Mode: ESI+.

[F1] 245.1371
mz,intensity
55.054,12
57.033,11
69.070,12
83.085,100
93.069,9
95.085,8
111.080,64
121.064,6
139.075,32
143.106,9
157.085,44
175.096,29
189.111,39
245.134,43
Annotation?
Precursor loses C6H10O5 to 83.085. Likely formula C12H20O5 ([M+H]+, ion C12H21O5+). (p = 0.84). RT = 5.2 min

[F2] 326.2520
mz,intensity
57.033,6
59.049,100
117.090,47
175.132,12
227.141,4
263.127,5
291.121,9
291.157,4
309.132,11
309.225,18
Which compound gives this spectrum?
Precursor loses NH3 to 309.225. Main product ions: 309.225 C15H33O6+, 117.090 C6H13O2+, 59.049 C3H7O+. [M+NH4]+ of C15H32O6; probably PPG (5), CC(O)COC(C)COC(C)COC(C)COC(C)CO or a near isomer. Class: Organooxygen compounds. (p = 0.87). RT = 5.2 min.
Candidates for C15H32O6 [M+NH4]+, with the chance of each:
- PPG (5), CC(O)COC(C)COC(C)COC(C)COC(C)CO 0.42
- OCCCOCCCOCCCOCCCOCCCO 0.07
- CC(O)COC(C)COCC(C)OCC(C)OCC(C)O 0.05
- CC(O)COCC(C)OC(C)COCC(C)OC(C)CO 0.04
- none of these 0.42

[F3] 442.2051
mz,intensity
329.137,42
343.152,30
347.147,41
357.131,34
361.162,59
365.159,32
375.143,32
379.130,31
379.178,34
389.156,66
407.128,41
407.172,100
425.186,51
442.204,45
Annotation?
Likely formula C21H28O9 ([M+NH4]+, ion C21H32NO9+). (p = 0.93). RT = 5.4 min

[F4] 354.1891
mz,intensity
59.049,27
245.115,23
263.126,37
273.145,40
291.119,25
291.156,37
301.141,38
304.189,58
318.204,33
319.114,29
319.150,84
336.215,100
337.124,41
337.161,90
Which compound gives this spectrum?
Precursor loses C3H9NO2 to 263.126. Fragments: 301.141 C18H21O4+, 263.126 C15H19O4+, 245.115 C15H17O3+, 59.049 C3H7O+. Likely formula C18H24O6 ([M+NH4]+, ion C18H28NO6+). RT = 5.4 min

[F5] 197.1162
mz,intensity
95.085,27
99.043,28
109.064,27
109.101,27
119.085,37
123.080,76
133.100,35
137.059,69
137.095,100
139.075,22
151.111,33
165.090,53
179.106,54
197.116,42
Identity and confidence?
Precursor loses H2O to 179.106, CH4O to 165.090, C2H4O2 to 137.095, CH2O2 + H2O to 133.100. Likely formula C11H16O3 ([M+H]+, ion C11H17O3+). (p = 0.75). RT = 5.4 min.
Candidates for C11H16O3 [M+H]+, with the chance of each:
- Loliolide, CC1(C)CC(O)CC2(C)OC(=O)C=C12 0.14
- none of these 0.86

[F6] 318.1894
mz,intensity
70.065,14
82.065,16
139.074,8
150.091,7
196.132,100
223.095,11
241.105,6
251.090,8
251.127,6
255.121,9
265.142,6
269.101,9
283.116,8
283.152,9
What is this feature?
Main product ions: 223.095 C12H15O4+, 196.132 C11H18NO2+. Best ion formula, uncertain: C15H28NO6+. (p = 0.82). RT = 5.4 min

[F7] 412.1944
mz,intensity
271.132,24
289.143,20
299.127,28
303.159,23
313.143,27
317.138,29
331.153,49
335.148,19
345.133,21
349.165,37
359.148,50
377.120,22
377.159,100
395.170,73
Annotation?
Likely formula C20H26O8 ([M+NH4]+, ion C20H30NO8+). RT = 5.5 min

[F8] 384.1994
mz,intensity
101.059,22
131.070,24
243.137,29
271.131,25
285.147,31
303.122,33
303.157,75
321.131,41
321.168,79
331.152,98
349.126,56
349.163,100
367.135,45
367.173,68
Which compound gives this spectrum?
Precursor loses NH3 to 367.173, H2O + NH3 to 349.163. Candidate ion formulas, none certain: C19H30NO7+ 0.89. Top candidate: [M+NH4]+ of C19H26O7. Under C19H30NO7+: main product ions: 349.163 C19H25O6+, 331.152 C19H23O5+. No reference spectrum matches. RT = 5.5 min

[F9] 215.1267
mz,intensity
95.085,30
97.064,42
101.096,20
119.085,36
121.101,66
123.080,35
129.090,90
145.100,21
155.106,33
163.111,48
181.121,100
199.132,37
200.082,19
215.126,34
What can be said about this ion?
Precursor loses C2H4O2 to 155.106. Main product ions: 155.106 C9H15O2+, 129.090 C7H13O2+, 123.080 C8H11O+, 121.101 C9H13+, 119.085 C9H11+, 97.064 C6H9O+. The ion is C11H19O4+. (p = 0.99). RT = 5.5 min

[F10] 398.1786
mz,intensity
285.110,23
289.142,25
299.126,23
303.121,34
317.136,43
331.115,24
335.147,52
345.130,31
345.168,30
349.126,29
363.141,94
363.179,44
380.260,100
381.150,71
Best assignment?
Precursor loses H2O + NH3 to 363.141. Main product ions: 363.141 C19H23O7+, 335.147 C18H23O6+, 317.136 C18H21O5+. Likely formula C19H24O8 ([M+NH4]+, ion C19H28NO8+). (p = 0.96). RT = 5.6 min

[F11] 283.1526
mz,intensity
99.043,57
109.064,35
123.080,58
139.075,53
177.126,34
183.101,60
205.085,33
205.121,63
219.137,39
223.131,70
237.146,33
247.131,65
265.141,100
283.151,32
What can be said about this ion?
Precursor loses H2O to 265.141, 2 H2O to 247.131, C2H4O2 to 223.131, CH2O2 + H2O to 219.137. Likely formula C15H22O5 ([M+H]+, ion C15H23O5+). (p = 0.73). RT = 5.6 min.
Candidates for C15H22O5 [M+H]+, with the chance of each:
- artemisinin, CC1CCC2C(C)C(=O)OC3OC4(C)CCC1C32OO4 0.28
- CCC1C(=O)OC2OC3(C)CCC4CCCC1C42OO3 0.07
- CC1COC2OC3(C)CCC4C(C)C(=O)CC1C24OO3 0.06
- CC1CCC2CC(=O)OC3(C)OC4(C)CCC1C23OO4 0.06
- CC12CC3OC4CCC(=O)OC4CC3OC1CCCO2 0.05
- none of these 0.48

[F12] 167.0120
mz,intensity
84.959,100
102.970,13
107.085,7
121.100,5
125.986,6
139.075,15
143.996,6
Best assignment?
Probably not a sample metabolite as such: calcium adduct ion, CaC5H7N2O2+. (p = 0.54). RT = 5.6 min

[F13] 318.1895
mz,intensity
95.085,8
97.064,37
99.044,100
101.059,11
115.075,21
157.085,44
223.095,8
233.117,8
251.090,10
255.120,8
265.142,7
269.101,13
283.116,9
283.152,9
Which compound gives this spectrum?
Assigned ions: 157.085 C8H13O3+, 115.075 C6H11O2+, 99.044 C5H7O2+, 97.064 C6H9O+. Likely formula C15H24O6 ([M+NH4]+, ion C15H28NO6+). (p = 0.87). RT = 5.6 min

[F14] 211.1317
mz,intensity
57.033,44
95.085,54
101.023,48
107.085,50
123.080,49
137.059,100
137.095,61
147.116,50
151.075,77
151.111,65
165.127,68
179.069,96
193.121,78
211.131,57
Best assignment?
Precursor loses H2O to 193.121, CH2O2 to 165.127, C2H4O2 to 151.111, CH2O2 + H2O to 147.116. Main product ions: 193.121 C12H17O2+, 137.059 C8H9O2+. Likely formula C12H18O3 ([M+H]+, ion C12H19O3+). (p = 0.78). RT = 5.6 min

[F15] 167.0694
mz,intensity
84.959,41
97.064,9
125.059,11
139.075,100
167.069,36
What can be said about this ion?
Precursor loses CO to 139.075, C2H2O to 125.059. Best ion formula, uncertain: C9H11O3+. (p = 0.59). RT = 5.6 min.
Candidates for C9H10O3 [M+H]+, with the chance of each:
- 3,5-Dimethoxybenzaldehyde, COc1cc(C=O)cc(OC)c1 0.28
- none of these 0.72

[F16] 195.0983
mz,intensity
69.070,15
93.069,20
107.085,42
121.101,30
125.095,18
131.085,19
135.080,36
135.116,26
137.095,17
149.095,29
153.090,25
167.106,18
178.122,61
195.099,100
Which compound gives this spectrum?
Likely formula C9H16O3 ([M+Na]+, ion C9H16NaO3+). Another ion of the same compound would help confirm this. (p = 0.88). RT = 5.7 min

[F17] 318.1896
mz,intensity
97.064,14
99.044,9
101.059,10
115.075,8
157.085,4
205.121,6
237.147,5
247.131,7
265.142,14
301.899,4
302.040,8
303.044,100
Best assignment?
The ion is C15H28NO6+. A better scan would help confirm this. RT = 5.7 min

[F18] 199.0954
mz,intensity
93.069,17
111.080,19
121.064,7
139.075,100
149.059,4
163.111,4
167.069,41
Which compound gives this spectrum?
Precursor loses CH4O to 167.069, C2H4O2 to 139.075. Assigned ions: 167.069 C9H11O3+, 139.075 C8H11O2+, 111.080 C7H11O+. Likely formula C10H14O4 ([M+H]+, ion C10H15O4+). (p = 0.89). RT = 5.7 min

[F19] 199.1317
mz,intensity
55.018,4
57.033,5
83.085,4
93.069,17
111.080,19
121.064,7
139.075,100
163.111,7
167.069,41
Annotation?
Fragment formulas: 139.075 C8H11O2+, 111.080 C7H11O+. Likely formula C11H18O3 ([M+H]+, ion C11H19O3+). (p = 0.78). RT = 5.7 min

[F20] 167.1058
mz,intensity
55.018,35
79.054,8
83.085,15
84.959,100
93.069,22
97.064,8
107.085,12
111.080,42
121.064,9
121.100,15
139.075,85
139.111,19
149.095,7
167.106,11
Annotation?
Precursor loses CO to 139.111, C2H4 to 139.075, CH2O2 to 121.100, C2H4O2 to 107.085. The ion is C10H15O2+. A better scan would help confirm this. (p = 0.97). RT = 5.8 min

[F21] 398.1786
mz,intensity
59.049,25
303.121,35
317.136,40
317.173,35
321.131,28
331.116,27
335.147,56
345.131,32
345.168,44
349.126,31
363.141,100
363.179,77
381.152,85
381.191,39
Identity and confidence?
Precursor loses NH3 to 381.152, H2O + NH3 to 363.141. Fragment formulas: 381.152 C19H25O8+, 335.147 C18H23O6+, 317.136 C18H21O5+, 303.121 C17H19O5+. Likely formula C19H24O8 ([M+NH4]+, ion C19H28NO8+). (p = 0.94). RT = 5.8 min

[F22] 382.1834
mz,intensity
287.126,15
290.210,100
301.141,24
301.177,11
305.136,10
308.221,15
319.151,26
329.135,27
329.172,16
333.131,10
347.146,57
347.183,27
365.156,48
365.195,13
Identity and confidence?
Precursor loses NH3 to 365.156, H2O + NH3 to 347.146. Main product ions: 319.151 C18H23O5+, 301.141 C18H21O4+, 287.126 C17H19O4+. The ion is C19H28NO7+. RT = 5.9 min

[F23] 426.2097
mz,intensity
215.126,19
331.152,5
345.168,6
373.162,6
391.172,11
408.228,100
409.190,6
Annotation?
Precursor loses H2O + NH3 to 391.172. Peaks explained: 391.172 C21H27O7+, 373.162 C21H25O6+, 215.126 C11H19O4+. Likely formula C21H28O8 ([M+NH4]+, ion C21H32NO8+). Some main peaks are unassigned, so the spectrum may be mixed. RT = 5.9 min

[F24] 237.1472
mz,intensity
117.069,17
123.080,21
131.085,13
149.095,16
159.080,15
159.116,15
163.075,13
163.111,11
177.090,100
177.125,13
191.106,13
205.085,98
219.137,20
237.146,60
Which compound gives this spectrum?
Precursor loses H2O to 219.137, C2H6O to 191.106, C2H4O2 to 177.125. Fragments: 219.137 C14H19O2+, 177.090 C11H13O2+, 123.080 C8H11O+. Likely formula C14H20O3 ([M+H]+, ion C14H21O3+). (p = 0.83). RT = 6.0 min

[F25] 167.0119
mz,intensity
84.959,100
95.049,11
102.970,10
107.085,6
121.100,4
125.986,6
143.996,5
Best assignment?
Reads as inorganic or metal-containing ion. (p = 0.80). RT = 6.2 min

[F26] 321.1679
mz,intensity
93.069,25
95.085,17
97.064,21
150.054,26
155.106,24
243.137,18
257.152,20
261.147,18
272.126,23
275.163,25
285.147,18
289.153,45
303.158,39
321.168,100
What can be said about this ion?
Precursor loses H2O to 303.158, CH2O2 to 275.163, C2H4O2 to 261.147, CH2O2 + H2O to 257.152. Fragments: 303.158 C18H23O4+, 275.163 C17H23O3+, 257.152 C17H21O2+, 155.106 C9H15O2+, 97.064 C6H9O+, 93.069 C7H9+. Likely formula C18H24O5 ([M+H]+, ion C18H25O5+). (p = 0.86). RT = 6.3 min

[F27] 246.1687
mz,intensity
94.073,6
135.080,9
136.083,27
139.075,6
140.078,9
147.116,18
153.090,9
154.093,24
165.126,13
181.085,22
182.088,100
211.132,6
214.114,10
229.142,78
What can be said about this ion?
Precursor loses NH3 to 229.142. Fragment formulas: 229.142 C12H21O4+, 165.126 C11H17O+, 147.116 C11H15+. Likely formula C12H20O4 ([M+NH4]+, ion C12H24NO4+). Some main peaks are unassigned, so the spectrum may be mixed. RT = 6.3 min

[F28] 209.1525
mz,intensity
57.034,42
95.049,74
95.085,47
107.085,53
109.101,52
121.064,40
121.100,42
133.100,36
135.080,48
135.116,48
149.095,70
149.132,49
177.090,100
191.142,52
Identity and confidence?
Precursor loses H2O to 191.142, C2H4O2 to 149.132. Peaks explained: 149.095 C10H13O+, 95.049 C6H7O+. The ion is C13H21O2+. (p = 1.00). RT = 6.4 min

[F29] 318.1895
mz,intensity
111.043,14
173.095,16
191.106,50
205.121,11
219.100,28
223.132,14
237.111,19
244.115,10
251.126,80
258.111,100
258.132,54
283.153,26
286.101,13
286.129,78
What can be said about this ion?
Precursor loses H2O + NH3 to 283.153. Peaks explained: 258.132 C12H20NO5+, 251.126 C14H19O4+, 191.106 C12H15O2+. The ion is C15H28NO6+. (p = 1.00). RT = 6.5 min

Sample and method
Listed for the study as a whole: environmental samples, Synechococcus
Instrument: Q Exactive Plus
Preparation in this study: Solid-phase extraction (PPL) of marine DOM; reversed-phase LC-MS/MS, positive mode, Q Exactive Plus.
Study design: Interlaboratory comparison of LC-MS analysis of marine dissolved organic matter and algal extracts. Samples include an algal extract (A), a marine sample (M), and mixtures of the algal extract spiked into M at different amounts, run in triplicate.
Method: positive mode MS2, Q Exactive Plus
Material: marine dissolved organic matter mixed with algal extract
Project: DOM Inter-Laboratory-LCMS-2021-Lab030
MassIVE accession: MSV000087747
